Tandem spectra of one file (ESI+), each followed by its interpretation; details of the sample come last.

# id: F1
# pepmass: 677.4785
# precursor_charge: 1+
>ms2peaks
81.0704 8 <C6H9+> / 93.0704 6 <C7H9+> / 95.0861 10 <C7H11+> / 107.0858 10 <C8H11+> / 109.1015 11 <C8H13+> /
119.0856 6 <C9H11+> / 121.1014 8 / 125.0962 6 / 133.1012 7 / 137.1324 6 <C10H17+> /
145.1012 6 <C11H13+> / 147.1169 10 <C11H15+> / 435.3250 6 / 677.4833 100 <C34H70NaO11+ (precursor)>
Result: C34H70NaO11+; most likely C34H70O11 as [M+Na]+. No structure assigned. Another ion of the same compound would help confirm this. RT = 5.6 min

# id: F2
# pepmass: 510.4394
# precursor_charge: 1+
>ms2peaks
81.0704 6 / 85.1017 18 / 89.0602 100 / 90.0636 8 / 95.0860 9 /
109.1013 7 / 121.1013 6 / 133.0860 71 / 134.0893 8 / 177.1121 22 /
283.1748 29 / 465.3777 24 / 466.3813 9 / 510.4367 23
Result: Fragments with one fitting formula: 109.1013 C8H13+, 95.0860 C7H11+, 89.0602 C4H9O2+, 85.1017 C6H13+, 81.0704 C6H9+. Commonly read as 89.0602 (polyethylene glycol unit), though other structures fit. Formula: undetermined. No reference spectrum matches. RT = 5.6 min

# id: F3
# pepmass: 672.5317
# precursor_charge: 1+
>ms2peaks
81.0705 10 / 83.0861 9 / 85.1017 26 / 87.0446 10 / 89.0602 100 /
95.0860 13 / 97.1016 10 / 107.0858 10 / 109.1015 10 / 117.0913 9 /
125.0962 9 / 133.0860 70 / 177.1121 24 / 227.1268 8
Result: Fragments with one fitting formula: 117.0913 C6H13O2+, 109.1015 C8H13+, 107.0858 C8H11+, 97.1016 C7H13+, 95.0860 C7H11+, 89.0602 C4H9O2+, 87.0446 C4H7O2+, 85.1017 C6H13+, 83.0861 C6H11+, 81.0705 C6H9+. Commonly read as 89.0602 (polyethylene glycol unit), though other structures fit. Formula: undetermined. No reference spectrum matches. RT = 5.7 min

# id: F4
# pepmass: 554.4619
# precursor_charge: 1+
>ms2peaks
81.0705 15 <C6H9+> / 85.1026 17 / 87.0454 8 / 89.0602 100 / 93.0703 12 <C7H9+> /
95.0860 13 <C7H11+> / 97.1016 8 <C7H13+> / 109.1027 10 / 121.1028 8 / 133.0860 67 /
177.1123 22 / 255.2319 8 <C16H31O2+> / 327.2011 17 <C14H31O8+> / 509.4048 13 <C27H57O8+ loss of C2H7N>
Result: C29H64NO8+; most likely C29H60O8 as [M+NH4]+. No structure assigned. Likely class: Organooxygen compounds. This scan alone may not settle the call. RT = 5.7 min.
Possible structures for C29H60O8 [M+NH4]+ (probability): CCCCCCCCCCCCOCCOCCOCCOCCOCCOCCOCCOC(C)C (0.24); CCCCCCCCCCCCOCCOCCOCCOCCOCCOCCOCCOCCC (in silico) (0.05); other (0.71)

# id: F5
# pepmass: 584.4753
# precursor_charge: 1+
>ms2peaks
81.0705 4 <C6H9+> / 83.0861 5 <C6H11+> / 85.1017 24 <C6H13+> / 87.0445 7 <C4H7O2+> / 89.0602 100 <C4H9O2+> /
90.0636 5 / 97.1016 5 <C7H13+> / 117.0912 7 <C6H13O2+> / 133.0860 69 / 134.0892 4 /
177.1121 23 <C8H17O4+> / 221.1376 4 <C10H21O5+> / 371.2268 12 <C16H35O9+> / 567.4463 9 <C30H63O9+ loss of NH3>
Result: [M+NH4]+ of C30H62O9; a weak lead is CCCCCCCCOCCOCCOCCOCCOCCOCCOCCOCCOCCCCCC or something close to it. Likely class: Organooxygen compounds. This scan alone may not settle the call. RT = 5.7 min

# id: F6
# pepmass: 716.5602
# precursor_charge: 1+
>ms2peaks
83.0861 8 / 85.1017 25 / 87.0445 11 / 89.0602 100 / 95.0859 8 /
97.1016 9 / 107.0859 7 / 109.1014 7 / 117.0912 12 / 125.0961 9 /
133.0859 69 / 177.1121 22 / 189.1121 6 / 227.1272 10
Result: Fragments with one fitting formula: 117.0912 C6H13O2+, 109.1014 C8H13+, 107.0859 C8H11+, 97.1016 C7H13+, 95.0859 C7H11+, 89.0602 C4H9O2+, 87.0445 C4H7O2+, 85.1017 C6H13+, 83.0861 C6H11+. Commonly read as 89.0602 (polyethylene glycol unit), though other structures fit. Formula: undetermined. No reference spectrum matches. RT = 5.7 min

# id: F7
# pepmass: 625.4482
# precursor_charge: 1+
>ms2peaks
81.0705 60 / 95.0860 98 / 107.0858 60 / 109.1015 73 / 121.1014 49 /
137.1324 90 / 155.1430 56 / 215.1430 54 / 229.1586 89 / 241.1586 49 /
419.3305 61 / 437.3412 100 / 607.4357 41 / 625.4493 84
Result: Ranked ion formulas (unconfirmed): C39H61O6+ (96% of fragment height). Top candidate: [M+H]+ of C39H60O6. If C39H61O6+: peaks explained: 607.4357 C39H59O5+, 437.3412 C30H45O2+, 419.3305 C30H43O+, 241.1586 C17H21O+, 229.1586 C16H21O+, 215.1430 C15H19O+, 155.1430 C10H19O+, 137.1324 C10H17+, 109.1015 C8H13+, 107.0858 C8H11+, 95.0860 C7H11+, 81.0705 C6H9+. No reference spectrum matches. RT = 5.7 min

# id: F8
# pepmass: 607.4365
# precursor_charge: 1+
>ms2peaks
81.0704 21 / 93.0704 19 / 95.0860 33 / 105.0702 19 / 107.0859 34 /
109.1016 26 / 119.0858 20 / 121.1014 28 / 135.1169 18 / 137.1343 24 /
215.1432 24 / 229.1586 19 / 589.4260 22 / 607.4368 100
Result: Mass differences fit H2O to 589.4260. Ranked ion formulas (unconfirmed): C39H59O5+ (86% of fragment height). Top candidate: [M+H]+ of C39H58O5. If C39H59O5+: peaks explained: 589.4260 C39H57O4+, 229.1586 C16H21O+, 215.1432 C15H19O+, 135.1169 C10H15+, 119.0858 C9H11+, 109.1016 C8H13+, 107.0859 C8H11+, 105.0702 C8H9+, 95.0860 C7H11+, 93.0704 C7H9+, 81.0704 C6H9+. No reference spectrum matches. RT = 5.7 min

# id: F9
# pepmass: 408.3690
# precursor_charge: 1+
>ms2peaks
81.0704 6 <C6H9+> / 83.0861 5 <C6H11+> / 85.1017 28 <C6H13+> / 89.0602 100 / 95.0861 7 <C7H11+> /
107.0705 8 <C4H11O3+> / 109.1016 6 <C8H13+> / 133.0860 54 / 151.0965 8 <C6H15O4+> / 177.1122 11 /
195.1227 76 <C8H19O5+> / 196.1261 8 / 391.3421 34 <C22H47O5+ loss of NH3> / 392.3462 11
Result: [M+NH4]+ of C22H46O5; a weak lead is 2-[2-[2-(2-tetradecoxyethoxy)ethoxy]ethoxy]ethanol, CCCCCCCCCCCCCCOCCOCCOCCOCCO or something close to it. RT = 5.7 min.
Possible structures for C22H46O5 [M+NH4]+ (probability): 2-[2-[2-(2-tetradecoxyethoxy)ethoxy]ethoxy]ethanol, CCCCCCCCCCCCCCOCCOCCOCCOCCO (0.69); other (0.31)

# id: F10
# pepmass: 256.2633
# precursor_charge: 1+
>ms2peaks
81.0712 1 / 83.0861 2 <C6H11+> / 85.1026 1 / 88.0762 11 <C4H10NO+> / 95.0870 1 /
97.1018 1 <C7H13+> / 102.0917 6 <C5H12NO+> / 109.1015 1 <C8H13+> / 116.1073 2 <C6H14NO+> / 121.1027 1 /
130.1227 1 <C7H16NO+> / 135.1171 1 <C10H15+> / 149.1343 1 / 256.2633 100 <C16H34NO+ (precursor)>
Result: Likely Palmitamide, CCCCCCCCCCCCCCCC(N)=O or a close isomer (C16H33NO, [M+H]+). Likely class: Fatty Acyls. RT = 5.7 min.
Possible structures for C16H33NO [M+H]+ (probability): Palmitamide, CCCCCCCCCCCCCCCC(N)=O (0.77); other (0.23)

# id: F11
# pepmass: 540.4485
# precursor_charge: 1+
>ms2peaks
81.0704 4 <C6H9+> / 85.1017 20 <C6H13+> / 87.0446 4 <C4H7O2+> / 89.0602 100 / 90.0635 4 /
117.0913 5 <C6H13O2+> / 133.0860 71 / 134.0893 5 / 177.1121 20 / 209.1171 5 <C12H17O3+> /
327.2010 21 <C14H31O8+> / 523.4203 11 <C28H59O8+ loss of NH3> / 524.4246 4
Result: [M+NH4]+ of C28H58O8; a weak lead is CCCCCCCCCCCCCCOCCOCCOCCOCCOCCOCCOCCO or something close to it. Likely class: Organooxygen compounds. RT = 5.7 min.
Possible structures for C28H58O8 [M+NH4]+ (probability): CCCCCCCCCCCCCCOCCOCCOCCOCCOCCOCCOCCO (0.52); other (0.48)

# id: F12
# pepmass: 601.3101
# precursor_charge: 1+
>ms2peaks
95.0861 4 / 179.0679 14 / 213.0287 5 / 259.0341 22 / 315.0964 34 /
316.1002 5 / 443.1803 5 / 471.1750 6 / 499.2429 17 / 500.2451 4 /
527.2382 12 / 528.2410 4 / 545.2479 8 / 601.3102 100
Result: Mass differences fit C4H8 to 545.2479. Fragments with one fitting formula: 95.0861 C7H11+. Formula: undetermined. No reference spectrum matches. RT = 5.7 min

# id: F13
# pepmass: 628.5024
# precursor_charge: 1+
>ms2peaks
81.0705 7 <C6H9+> / 83.0861 5 <C6H11+> / 85.1017 16 <C6H13+> / 87.0446 7 <C4H7O2+> / 89.0602 100 <C4H9O2+> /
90.0635 4 / 95.0861 6 <C7H11+> / 107.0859 4 <C8H11+> / 109.1015 5 <C8H13+> / 117.0913 6 <C6H13O2+> /
133.0860 67 / 134.0894 4 / 177.1121 21 <C8H17O4+> / 415.2532 11 <C18H39O10+>
Result: [M+NH4]+ of C32H66O10; a weak lead is CCCCCCCCCCCCCCOCCOCCOCCOCCOCCOCCOCCOCCOCCO or something close to it. Likely class: Organooxygen compounds. RT = 5.7 min.
Possible structures for C32H66O10 [M+NH4]+ (probability): CCCCCCCCCCCCCCOCCOCCOCCOCCOCCOCCOCCOCCOCCO (0.61); other (0.39)

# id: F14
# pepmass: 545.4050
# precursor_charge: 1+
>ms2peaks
81.0705 4 <C6H9+> / 85.1018 4 <C6H13+> / 89.0602 15 / 95.0859 4 <C7H11+> / 109.1015 4 <C8H13+> /
121.0665 8 / 133.0860 9 / 165.0910 7 <C10H13O2+> / 223.0598 5 / 251.0549 9 /
269.0656 4 / 325.1281 4 / 359.2064 5 / 545.4037 100 <C28H58NaO8+ (precursor)>
Result: C28H58NaO8+; most likely C28H58O8 as [M+Na]+. No structure assigned. Likely class: Organooxygen compounds. Another ion of the same compound would help confirm this. RT = 5.7 min

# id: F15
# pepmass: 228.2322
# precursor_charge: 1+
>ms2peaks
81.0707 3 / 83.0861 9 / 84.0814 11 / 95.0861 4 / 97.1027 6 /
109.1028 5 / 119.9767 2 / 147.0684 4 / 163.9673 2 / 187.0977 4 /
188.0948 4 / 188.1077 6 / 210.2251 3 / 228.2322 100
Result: Composition C14H30NO+; not identified further. This scan alone may not settle the call. RT = 5.7 min

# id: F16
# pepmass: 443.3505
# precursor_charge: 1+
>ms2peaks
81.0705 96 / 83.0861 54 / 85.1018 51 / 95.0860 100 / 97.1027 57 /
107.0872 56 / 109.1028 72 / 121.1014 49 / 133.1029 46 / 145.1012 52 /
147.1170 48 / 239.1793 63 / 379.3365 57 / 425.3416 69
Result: Mass differences fit H2O to 425.3416. Fragments with one fitting formula: 147.1170 C11H15+, 145.1012 C11H13+, 95.0860 C7H11+, 85.1018 C6H13+, 83.0861 C6H11+, 81.0705 C6H9+. Formula: undetermined. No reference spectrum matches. RT = 5.7 min

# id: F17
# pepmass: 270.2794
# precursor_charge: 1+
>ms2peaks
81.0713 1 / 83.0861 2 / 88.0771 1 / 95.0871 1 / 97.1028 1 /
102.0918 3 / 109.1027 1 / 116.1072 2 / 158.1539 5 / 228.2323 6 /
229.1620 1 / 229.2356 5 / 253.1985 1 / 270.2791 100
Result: C17H36NO+; most likely C17H35NO as [M+H]+. No structure assigned. RT = 5.8 min

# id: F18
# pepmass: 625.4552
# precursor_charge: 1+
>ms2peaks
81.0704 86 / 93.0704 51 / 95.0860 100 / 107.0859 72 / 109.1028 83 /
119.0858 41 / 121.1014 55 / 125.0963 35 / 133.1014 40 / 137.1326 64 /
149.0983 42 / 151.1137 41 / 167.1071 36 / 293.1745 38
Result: Fragments with one fitting formula: 137.1326 C10H17+, 119.0858 C9H11+, 107.0859 C8H11+, 95.0860 C7H11+, 93.0704 C7H9+, 81.0704 C6H9+. Formula: undetermined. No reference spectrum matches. RT = 5.8 min

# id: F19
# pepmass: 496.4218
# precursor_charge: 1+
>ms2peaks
83.0862 4 <C6H11+> / 85.1017 16 <C6H13+> / 89.0602 100 / 90.0635 5 / 95.0861 4 <C7H11+> /
97.1016 5 <C7H13+> / 133.0860 58 / 134.0895 4 / 177.1121 18 / 283.1749 21 <C12H27O7+> /
285.2792 4 / 479.3942 15 <C26H55O7+ loss of NH3> / 480.3988 6
Result: C26H58NO7+; most likely C26H54O7 as [M+NH4]+. No structure assigned. This scan alone may not settle the call. RT = 5.8 min.
Possible structures for C26H54O7 [M+NH4]+ (probability): 3,6,9,12,15,18-Hexaoxadotriacontan-1-ol, CCCCCCCCCCCCCCOCCOCCOCCOCCOCCOCCO (0.28); CCCCCCCCCCCCC(C)OCCOCCOCCOCCOCCOCCO (in silico) (0.05); other (0.67)

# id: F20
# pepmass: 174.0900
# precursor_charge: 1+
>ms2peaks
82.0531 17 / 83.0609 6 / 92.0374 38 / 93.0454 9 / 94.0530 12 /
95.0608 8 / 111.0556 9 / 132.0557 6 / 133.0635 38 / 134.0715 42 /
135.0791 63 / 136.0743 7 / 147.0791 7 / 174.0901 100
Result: Mass differences fit HCN to 147.0791. Fragments with one fitting formula: 132.0557 C7H6N3+. Formula: undetermined. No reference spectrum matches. RT = 5.8 min

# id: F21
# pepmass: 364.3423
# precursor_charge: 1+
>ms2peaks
81.0705 8 <C6H9+> / 83.0867 4 / 85.1018 17 <C6H13+> / 89.0603 100 / 95.0860 9 <C7H11+> /
97.1027 5 / 107.0719 6 / 109.1027 7 / 111.1183 4 / 133.0860 27 /
151.0965 84 <C6H15O4+> / 152.1018 6 / 347.3163 13 <C20H43O4+ loss of NH3>
Result: [M+NH4]+ of C20H42O4; a weak lead is 2-[2-(2-tetradecoxyethoxy)ethoxy]ethanol, CCCCCCCCCCCCCCOCCOCCOCCO or something close to it. Likely class: Organooxygen compounds. RT = 5.8 min.
Possible structures for C20H42O4 [M+NH4]+ (probability): 2-[2-(2-tetradecoxyethoxy)ethoxy]ethanol, CCCCCCCCCCCCCCOCCOCCOCCO (0.59); other (0.41)

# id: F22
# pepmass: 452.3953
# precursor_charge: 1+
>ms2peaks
81.0705 11 <C6H9+> / 85.1026 18 / 89.0603 100 / 93.0713 7 / 95.0860 15 <C7H11+> /
97.1017 8 <C7H13+> / 103.0769 7 / 109.1015 9 <C8H13+> / 121.1016 7 / 133.0861 62 /
177.1124 15 / 239.1487 36 <C10H23O6+> / 435.3718 22 / 436.3735 10
Result: [M+NH4]+ of C24H50O6; a weak lead is CCCCCCCCCCCCCCOCCOCCOCCOCCOCCO or something close to it. RT = 5.8 min.
Possible structures for C24H50O6 [M+NH4]+ (probability): CCCCCCCCCCCCCCOCCOCCOCCOCCOCCO (0.52); other (0.48)

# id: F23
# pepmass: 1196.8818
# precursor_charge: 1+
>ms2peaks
81.0706 5 <C6H9+> / 87.0446 14 <C4H7O2+> / 97.0654 7 <C6H9O+> / 99.0809 17 <C6H11O+> / 101.0977 8 /
115.0757 34 <C6H11O2+> / 117.0913 100 <C6H13O2+> / 118.0959 5 / 157.1226 9 <C9H17O2+> / 159.1402 5 /
175.1329 37 <C9H19O3+> / 176.1371 5 / 233.1745 13 <C12H25O4+> / 447.3464 9 <C28H47O4+>
Result: Tentatively CC(O)COC(C)COC(C)COC(C)COC(C)COC(C)COC(C)COC(C)COC(C)COC(C)COC(C)COC(C)COC(C)COC(C)COC(C)COC(C)COC(C)COC(C)COC(C)COC(C)CO (C60H122O21, [M+NH4]+). RT = 5.8 min.
Possible structures for C60H122O21 [M+NH4]+ (probability): CC(O)COC(C)COC(C)COC(C)COC(C)COC(C)COC(C)COC(C)COC(C)COC(C)COC(C)COC(C)COC(C)COC(C)COC(C)COC(C)COC(C)COC(C)COC(C)COC(C)CO (0.66); other (0.34)

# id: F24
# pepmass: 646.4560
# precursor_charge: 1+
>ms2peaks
81.0705 73 <C6H9+> / 83.0862 58 <C6H11+> / 95.0860 100 <C7H11+> / 97.1016 49 <C7H13+> / 107.0860 62 <C8H11+> /
109.1015 80 <C8H13+> / 111.0808 41 <C7H11O+> / 119.0859 40 <C9H11+> / 121.1015 45 / 125.0962 61 /
137.1327 40 <C10H17+> / 213.1151 54 <C14H15NO+•> / 227.1274 88 <C12H19O4+> / 483.3683 40 <C28H51O6+>
Result: Best ion formula, uncertain: C34H64NO10+. This scan alone may not settle the call. RT = 5.8 min

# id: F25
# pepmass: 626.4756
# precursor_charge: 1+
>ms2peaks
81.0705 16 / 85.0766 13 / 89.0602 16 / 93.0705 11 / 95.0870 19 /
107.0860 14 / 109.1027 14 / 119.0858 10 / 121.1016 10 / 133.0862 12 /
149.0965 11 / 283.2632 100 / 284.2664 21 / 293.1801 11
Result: Fragments with one fitting formula: 119.0858 C9H11+, 107.0860 C8H11+, 93.0705 C7H9+, 89.0602 C4H9O2+, 85.0766 C4H9N2+, 81.0705 C6H9+. Commonly read as 89.0602 (polyethylene glycol unit), though other structures fit. Formula: undetermined. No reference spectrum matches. RT = 5.8 min

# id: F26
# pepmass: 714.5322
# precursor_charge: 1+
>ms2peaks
81.0706 24 <C6H9+> / 83.0863 18 <C6H11+> / 85.0766 42 / 89.0602 24 <C4H9O2+> / 93.0704 18 <C7H9+> /
95.0860 35 <C7H11+> / 107.0859 25 <C8H11+> / 109.1016 29 <C8H13+> / 121.1029 20 / 125.0978 32 /
149.0961 19 / 227.1274 29 <C12H19O4+> / 283.2632 100 <C18H35O2+> / 284.2666 19
Result: C36H76NO12+; most likely C36H72O12 as [M+NH4]+. No structure assigned. This scan alone may not settle the call. RT = 5.8 min.
Possible structures for C36H72O12 [M+NH4]+ (probability): CCCCCCCCCCCCCCCC(=O)OCCOCCOCCOCCOCCOCCOCCOCCOCCOCCO (0.49); other (0.51)

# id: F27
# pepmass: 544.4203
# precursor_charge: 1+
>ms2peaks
81.0705 96 <C6H9+> / 83.0870 57 / 93.0704 50 <C7H9+> / 95.0870 100 / 97.1027 60 /
107.0859 54 <C8H11+> / 109.1015 54 <C8H13+> / 111.0807 49 <C7H11O+> / 125.0963 85 / 189.1147 56 <C12H15NO+•> /
227.1313 96 <C15H17NO+•> / 245.1421 63 <C15H19NO2+•> / 339.2892 71 <C21H39O3+> / 509.3849 62 <C30H53O6+ loss of H2O + NH3>
Result: Composition C30H58NO7+; not identified further. RT = 5.8 min

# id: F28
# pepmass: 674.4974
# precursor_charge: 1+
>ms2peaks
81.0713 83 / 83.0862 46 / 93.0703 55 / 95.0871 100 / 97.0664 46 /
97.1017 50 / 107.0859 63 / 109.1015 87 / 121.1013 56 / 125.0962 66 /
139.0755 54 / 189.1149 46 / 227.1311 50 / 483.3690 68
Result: Fragments with one fitting formula: 109.1015 C8H13+, 107.0859 C8H11+, 97.1017 C7H13+, 93.0703 C7H9+, 83.0862 C6H11+. Formula: undetermined. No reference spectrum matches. RT = 5.8 min

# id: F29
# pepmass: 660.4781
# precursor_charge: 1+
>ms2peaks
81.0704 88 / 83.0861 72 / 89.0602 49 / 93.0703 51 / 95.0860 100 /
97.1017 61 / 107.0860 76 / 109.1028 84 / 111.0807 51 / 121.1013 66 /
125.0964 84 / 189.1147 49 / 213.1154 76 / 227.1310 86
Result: Fragments with one fitting formula: 111.0807 C7H11O+, 107.0860 C8H11+, 97.1017 C7H13+, 95.0860 C7H11+, 93.0703 C7H9+, 89.0602 C4H9O2+, 83.0861 C6H11+, 81.0704 C6H9+. Commonly read as 89.0602 (polyethylene glycol unit), though other structures fit. Formula: undetermined. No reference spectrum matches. RT = 5.9 min

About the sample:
Source given for the study: environmental samples
Mass spectrometer: Q Exactive
Study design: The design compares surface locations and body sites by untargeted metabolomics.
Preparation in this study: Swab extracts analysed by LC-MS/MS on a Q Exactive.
Material: car surface swab
Area: passenger
Study: MS Human habitat Group 3
Accession: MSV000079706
